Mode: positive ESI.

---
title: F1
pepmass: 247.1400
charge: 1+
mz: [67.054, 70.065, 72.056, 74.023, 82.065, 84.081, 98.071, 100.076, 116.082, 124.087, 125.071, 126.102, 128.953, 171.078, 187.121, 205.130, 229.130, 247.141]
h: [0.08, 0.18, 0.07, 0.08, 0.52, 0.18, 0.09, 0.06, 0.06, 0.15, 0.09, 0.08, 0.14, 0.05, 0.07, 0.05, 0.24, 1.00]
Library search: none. Formula: undetermined. Small ions: 126.102 C6H12N3+, 125.071 C6H9N2O+, 124.087 C6H10N3+, 116.082 C4H10N3O+, 100.076 C5H10NO+, 98.071 C4H8N3+, 84.081 C5H10N+, 82.065 C5H8N+, 74.023 C2H4NO2+, 72.056 C2H6N3+, 70.065 C4H8N+, 67.054 C5H7+. Commonly read as 84.081 (lysine or pipecolate immonium), 70.065 (proline immonium), though other structures fit. RT = 12.3 min

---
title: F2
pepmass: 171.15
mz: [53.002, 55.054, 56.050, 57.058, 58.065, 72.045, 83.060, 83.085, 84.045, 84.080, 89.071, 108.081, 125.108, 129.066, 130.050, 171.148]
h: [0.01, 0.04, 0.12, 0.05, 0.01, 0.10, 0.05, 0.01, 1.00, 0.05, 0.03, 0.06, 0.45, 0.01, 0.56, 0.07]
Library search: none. Formula: undetermined. Small ions: 84.045 C4H6NO+, 72.045 C3H6NO+, 56.050 C3H6N+. Commonly read as 84.045 (glutamate or glutamine fragment), though other structures fit. RT = 12.3 min

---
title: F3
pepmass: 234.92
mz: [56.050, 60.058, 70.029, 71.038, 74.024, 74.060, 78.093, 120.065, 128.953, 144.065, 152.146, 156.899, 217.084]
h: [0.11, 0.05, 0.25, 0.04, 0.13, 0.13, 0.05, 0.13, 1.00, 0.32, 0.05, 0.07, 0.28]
Reads as inorganic or metal-containing ion. A better scan would help confirm this. Estimated probability 0.78. RT = 12.3 min

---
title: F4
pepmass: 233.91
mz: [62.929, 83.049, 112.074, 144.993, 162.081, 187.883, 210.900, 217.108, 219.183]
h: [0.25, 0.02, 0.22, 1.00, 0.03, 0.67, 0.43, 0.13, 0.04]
Reads as inorganic or metal-containing ion. Estimated probability 0.80. RT = 12.3 min

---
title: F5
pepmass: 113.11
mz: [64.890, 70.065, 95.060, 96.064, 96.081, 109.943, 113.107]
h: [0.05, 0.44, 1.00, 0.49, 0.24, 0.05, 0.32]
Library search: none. Formula: undetermined. RT = 12.4 min

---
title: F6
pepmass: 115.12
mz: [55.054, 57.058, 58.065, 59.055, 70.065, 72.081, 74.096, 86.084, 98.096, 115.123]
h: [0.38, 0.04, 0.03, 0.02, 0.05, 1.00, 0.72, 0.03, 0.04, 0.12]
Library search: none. Formula: undetermined. RT = 12.5 min

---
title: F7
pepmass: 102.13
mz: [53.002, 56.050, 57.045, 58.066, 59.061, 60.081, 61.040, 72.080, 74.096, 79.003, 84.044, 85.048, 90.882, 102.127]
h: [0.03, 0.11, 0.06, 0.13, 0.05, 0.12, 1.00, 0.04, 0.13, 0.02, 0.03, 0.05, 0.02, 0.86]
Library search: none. Formula: undetermined. Small ions: 58.066 C3H8N+. RT = 12.3 min

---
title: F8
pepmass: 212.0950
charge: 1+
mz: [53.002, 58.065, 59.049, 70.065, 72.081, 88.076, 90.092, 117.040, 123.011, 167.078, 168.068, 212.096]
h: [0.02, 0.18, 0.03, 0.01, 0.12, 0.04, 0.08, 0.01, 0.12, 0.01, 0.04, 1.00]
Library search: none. Formula: undetermined. Small ions: 90.092 C4H12NO+, 88.076 C4H10NO+, 72.081 C4H10N+, 70.065 C4H8N+, 59.049 C3H7O+, 58.065 C3H8N+. RT = 12.4 min

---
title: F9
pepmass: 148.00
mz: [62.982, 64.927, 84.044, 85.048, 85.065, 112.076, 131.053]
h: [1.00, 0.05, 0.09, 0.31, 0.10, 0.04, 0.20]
Reads as inorganic or metal-containing ion. A better scan would help confirm this. Estimated probability 0.78. RT = 12.5 min

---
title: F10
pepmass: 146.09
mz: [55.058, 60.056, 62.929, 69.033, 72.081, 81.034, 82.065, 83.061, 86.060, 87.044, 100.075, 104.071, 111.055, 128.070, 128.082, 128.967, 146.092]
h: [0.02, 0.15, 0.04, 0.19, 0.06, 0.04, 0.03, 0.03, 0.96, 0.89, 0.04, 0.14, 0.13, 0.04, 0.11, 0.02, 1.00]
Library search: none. Formula: undetermined. RT = 12.5 min

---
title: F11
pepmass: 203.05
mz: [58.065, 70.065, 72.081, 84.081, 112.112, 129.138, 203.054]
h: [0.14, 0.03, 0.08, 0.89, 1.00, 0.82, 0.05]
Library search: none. Formula: undetermined. Small ions: 84.081 C5H10N+, 72.081 C4H10N+, 58.065 C3H8N+. Commonly read as 84.081 (lysine or pipecolate immonium), though other structures fit. RT = 12.4 min

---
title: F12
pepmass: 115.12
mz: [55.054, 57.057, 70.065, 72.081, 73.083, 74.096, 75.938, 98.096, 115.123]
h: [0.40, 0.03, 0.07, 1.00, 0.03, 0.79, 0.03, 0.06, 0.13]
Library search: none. Formula: undetermined. RT = 12.3 min

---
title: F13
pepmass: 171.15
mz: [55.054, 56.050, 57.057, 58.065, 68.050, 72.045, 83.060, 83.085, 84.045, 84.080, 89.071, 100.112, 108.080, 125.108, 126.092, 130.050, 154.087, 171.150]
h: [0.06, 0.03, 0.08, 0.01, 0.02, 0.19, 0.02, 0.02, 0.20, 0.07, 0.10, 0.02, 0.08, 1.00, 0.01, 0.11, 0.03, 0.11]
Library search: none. Formula: undetermined. Small ions: 125.108 C7H13N2+, 89.071 C3H9N2O+, 84.045 C4H6NO+, 72.045 C3H6NO+, 55.054 C4H7+. Commonly read as 84.045 (glutamate or glutamine fragment), though other structures fit. RT = 12.5 min

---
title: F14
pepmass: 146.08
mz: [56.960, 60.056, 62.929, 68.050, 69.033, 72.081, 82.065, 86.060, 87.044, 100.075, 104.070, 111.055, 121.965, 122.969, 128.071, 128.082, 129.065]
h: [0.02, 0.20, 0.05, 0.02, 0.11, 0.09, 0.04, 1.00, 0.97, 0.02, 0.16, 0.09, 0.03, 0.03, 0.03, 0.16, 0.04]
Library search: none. Formula: undetermined. Small ions: 104.070 C4H10NO2+, 87.044 C4H7O2+, 86.060 C4H8NO+, 72.081 C4H10N+, 69.033 C4H5O+. RT = 12.5 min

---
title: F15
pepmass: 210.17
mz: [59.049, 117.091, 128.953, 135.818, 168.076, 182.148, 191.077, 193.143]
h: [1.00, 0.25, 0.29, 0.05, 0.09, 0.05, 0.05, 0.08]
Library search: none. Formula: undetermined. RT = 12.5 min

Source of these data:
Organism: Homo sapiens
Instrument: Q Exactive
Preparation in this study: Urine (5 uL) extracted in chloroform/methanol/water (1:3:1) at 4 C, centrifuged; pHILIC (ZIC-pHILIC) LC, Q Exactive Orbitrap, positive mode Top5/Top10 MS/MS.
Sample: extract: chloroform/methanol/water (1:3:1); clinical group: resistant hypertension patients; material: urine; smoking: ExSmoker; method: pHILIC, Q Exactive, positive mode MS/MS
Data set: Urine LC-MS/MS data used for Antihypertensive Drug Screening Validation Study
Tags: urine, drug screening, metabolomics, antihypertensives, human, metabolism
